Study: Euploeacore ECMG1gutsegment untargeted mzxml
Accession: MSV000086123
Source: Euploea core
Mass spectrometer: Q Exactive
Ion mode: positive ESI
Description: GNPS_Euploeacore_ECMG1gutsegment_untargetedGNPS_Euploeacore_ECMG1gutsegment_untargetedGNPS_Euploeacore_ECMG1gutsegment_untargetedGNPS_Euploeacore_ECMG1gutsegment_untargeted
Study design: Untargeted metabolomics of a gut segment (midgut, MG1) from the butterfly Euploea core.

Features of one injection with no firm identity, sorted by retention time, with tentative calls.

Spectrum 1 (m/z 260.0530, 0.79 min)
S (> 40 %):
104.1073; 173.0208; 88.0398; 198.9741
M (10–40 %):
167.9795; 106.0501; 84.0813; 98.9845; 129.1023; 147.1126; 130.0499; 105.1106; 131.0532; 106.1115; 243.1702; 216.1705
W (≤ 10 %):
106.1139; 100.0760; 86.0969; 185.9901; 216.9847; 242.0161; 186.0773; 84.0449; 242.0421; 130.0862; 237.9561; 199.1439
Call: [M+H]+ of C6H14NO8P; best candidate, uncertain: glycero-3-phosphoserine, NC(COP(=O)(O)OCC(O)CO)C(=O)O. Estimated probability 0.68.
Peak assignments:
173.0208 = C3H10O6P+
130.0499 = C5H8NO3+
106.0501 = C3H8NO3+
104.1073 = C5H14NO+
100.0760 = C5H10NO+
98.9845 = H4O4P+
88.0398 = C3H6NO2+
86.0969 = C5H12N+
84.0813 = C5H10N+
Chance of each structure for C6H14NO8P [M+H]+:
glycero-3-phosphoserine, NC(COP(=O)(O)OCC(O)CO)C(=O)O 68%
NC(COP(=O)(O)OC(CO)CO)C(=O)O 5%
not listed 27%

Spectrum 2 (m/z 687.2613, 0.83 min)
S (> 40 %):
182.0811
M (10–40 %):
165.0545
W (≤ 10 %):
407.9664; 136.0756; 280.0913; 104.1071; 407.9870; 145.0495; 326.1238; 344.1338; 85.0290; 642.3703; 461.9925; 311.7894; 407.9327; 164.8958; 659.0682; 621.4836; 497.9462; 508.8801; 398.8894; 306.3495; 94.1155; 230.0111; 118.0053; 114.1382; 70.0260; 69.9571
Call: Likely formula C15H21NO8 ([2M+H]+, ion C30H43N2O16+). Class: Carboxylic acids and derivatives. This ion alone may not settle the call. Estimated probability 0.90.
Peak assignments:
344.1338 = C15H22NO8+
326.1238 = C15H20NO7+
182.0811 = C9H12NO3+
165.0545 = C9H9O3+
145.0495 = C6H9O4+
136.0756 = C8H10NO+
104.1071 = C5H14NO+
85.0290 = C4H5O2+

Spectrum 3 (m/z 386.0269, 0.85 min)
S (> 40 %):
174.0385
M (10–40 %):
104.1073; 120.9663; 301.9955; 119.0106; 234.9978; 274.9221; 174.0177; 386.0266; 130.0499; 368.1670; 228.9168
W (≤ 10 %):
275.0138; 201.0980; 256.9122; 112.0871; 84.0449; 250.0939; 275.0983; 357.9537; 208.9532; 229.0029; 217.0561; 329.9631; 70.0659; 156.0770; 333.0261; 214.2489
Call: [M+K]+ of C10H14N5O7P; best candidate, uncertain: adenosine 5'-monophosphate, Nc1ncnc2c1ncn2C1OC(COP(=O)(O)O)C(O)C1O. This scan alone may not settle the call. Estimated probability 0.50.
Peak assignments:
386.0266 = precursor
329.9631 = C6H6KN5O7P+
229.0029 = C7H11KO4P+
228.9168 = C4HKNO6P+•
201.0980 = C7H13N4O3+
156.0770 = C6H10N3O2+
112.0871 = C5H10N3+
84.0449 = C4H6NO+
70.0659 = C4H8N+
Chance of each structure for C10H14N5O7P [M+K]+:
adenosine 5'-monophosphate, Nc1ncnc2c1ncn2C1OC(COP(=O)(O)O)C(O)C1O 50%
3'-AMP, Nc1ncnc2c1ncn2C1OC(CO)C(OP(=O)(O)O)C1O 4%
not listed 46%
